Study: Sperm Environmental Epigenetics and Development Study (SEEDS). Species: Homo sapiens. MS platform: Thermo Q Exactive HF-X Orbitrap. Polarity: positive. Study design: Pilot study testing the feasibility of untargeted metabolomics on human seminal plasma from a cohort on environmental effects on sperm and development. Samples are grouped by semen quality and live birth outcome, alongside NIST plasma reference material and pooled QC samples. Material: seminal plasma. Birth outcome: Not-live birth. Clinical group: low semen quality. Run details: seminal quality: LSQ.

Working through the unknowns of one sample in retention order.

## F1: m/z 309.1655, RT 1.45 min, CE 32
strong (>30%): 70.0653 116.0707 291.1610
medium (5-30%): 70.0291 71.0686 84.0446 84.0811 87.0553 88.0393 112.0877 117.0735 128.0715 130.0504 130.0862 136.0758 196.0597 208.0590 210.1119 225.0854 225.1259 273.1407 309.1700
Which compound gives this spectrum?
Tentative composition C12H25N2O7+. Confidence 0.52. The spectrum may be mixed.
Peak formulas, by exact mass: 210.1119: C11H16NO3+ (CH9NO4 lost); 196.0597: C9H10NO4+ (C3H15NO3 lost); 136.0758: C8H10NO+ (C4H15NO6 lost); 130.0862: C6H12NO2+ (C6H13NO5 lost); 130.0504: C5H8NO3+ (C7H17NO4 lost); 128.0715: C6H10NO2+ (C6H15NO5 lost); 116.0707: C5H10NO2+ (C7H15NO5 lost); 88.0393: C3H6NO2+; 87.0553: C3H7N2O+; 84.0811: C5H10N+; 84.0446: C4H6NO+; 70.0653: C4H8N+; 70.0291: C3H4NO+

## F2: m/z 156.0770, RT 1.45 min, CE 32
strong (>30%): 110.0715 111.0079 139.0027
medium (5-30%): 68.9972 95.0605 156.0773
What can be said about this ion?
[M+H]+ of C6H9N3O2; best candidate, uncertain: histidine, NC(Cc1c[nH]cn1)C(=O)O. Class: Carboxylic acids and derivatives. Confidence 0.66.
Structure candidates for C6H9N3O2 [M+H]+, most likely first: histidine, NC(Cc1c[nH]cn1)C(=O)O: 0.66; other: 0.34
Peak formulas, by exact mass: 156.0773: C6H10N3O2+ precursor; 110.0715: C5H8N3+ (CH2O2 lost); 95.0605: C5H7N2+ (CH3NO2 lost); 68.9972: C3HO2+ (C3H9N3 lost)

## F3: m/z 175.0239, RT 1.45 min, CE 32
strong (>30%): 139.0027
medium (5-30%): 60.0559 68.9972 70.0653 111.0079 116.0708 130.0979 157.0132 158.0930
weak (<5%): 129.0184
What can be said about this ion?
Precursor loses H2O to 157.0132, 2 H2O to 139.0027, CH2O2 + H2O to 111.0079. Small ions: 157.0132 C6H5O5+, 111.0079 C5H3O3+.

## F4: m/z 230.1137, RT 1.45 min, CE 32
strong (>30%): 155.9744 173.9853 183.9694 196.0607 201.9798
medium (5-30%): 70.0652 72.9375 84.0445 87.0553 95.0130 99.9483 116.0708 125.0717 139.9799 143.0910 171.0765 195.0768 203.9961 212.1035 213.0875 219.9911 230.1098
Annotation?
Composition C9H16N3O4+; not identified further. This scan alone may not settle the call. Some main peaks are unassigned, so the spectrum may be mixed. The spectrum may be mixed.

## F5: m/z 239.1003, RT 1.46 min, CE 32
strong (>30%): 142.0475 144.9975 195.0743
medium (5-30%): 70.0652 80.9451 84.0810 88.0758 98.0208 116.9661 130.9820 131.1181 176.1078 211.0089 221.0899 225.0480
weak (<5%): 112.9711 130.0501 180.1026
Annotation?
Small ions: 131.1181 C6H15N2O+, 88.0758 C4H10NO+, 84.0810 C5H10N+, 70.0652 C4H8N+. The spectrum may be mixed.

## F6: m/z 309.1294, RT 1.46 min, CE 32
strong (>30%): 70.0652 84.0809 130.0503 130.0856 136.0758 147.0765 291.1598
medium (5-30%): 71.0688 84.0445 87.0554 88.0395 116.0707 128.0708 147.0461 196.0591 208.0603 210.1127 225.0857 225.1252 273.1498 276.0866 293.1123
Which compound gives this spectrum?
C11H21N2O8+; most likely C11H20N2O8 as [M+H]+. No structure assigned. This scan alone may not settle the call. Confidence 0.73. The spectrum may be mixed.
Peak formulas, by exact mass: 208.0603: C10H10NO4+ (CH11NO4 lost); 147.0765: C5H11N2O3+ (C6H10O5 lost); 136.0758: C8H10NO+ (C3H11NO7 lost); 130.0856: C6H12NO2+ (C5H9NO6 lost); 130.0503: C5H8NO3+ (C6H13NO5 lost); 128.0708: C6H10NO2+ (C5H11NO6 lost); 116.0707: C5H10NO2+ (C6H11NO6 lost); 88.0395: C3H6NO2+; 87.0554: C3H7N2O+; 84.0809: C5H10N+; 84.0445: C4H6NO+; 70.0652: C4H8N+

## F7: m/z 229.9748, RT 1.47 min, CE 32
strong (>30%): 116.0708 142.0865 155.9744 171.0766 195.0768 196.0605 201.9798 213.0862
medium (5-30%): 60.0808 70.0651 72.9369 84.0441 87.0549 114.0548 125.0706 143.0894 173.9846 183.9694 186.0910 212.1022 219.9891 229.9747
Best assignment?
Likely iron adduct ion: FeC6H8NO5+. Confidence 0.86. The spectrum may be mixed.

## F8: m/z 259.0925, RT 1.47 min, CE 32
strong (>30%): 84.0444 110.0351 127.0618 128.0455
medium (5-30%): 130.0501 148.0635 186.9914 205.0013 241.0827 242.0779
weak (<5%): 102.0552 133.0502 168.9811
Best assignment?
Tentative composition C10H15N2O6+. The spectrum may be mixed.
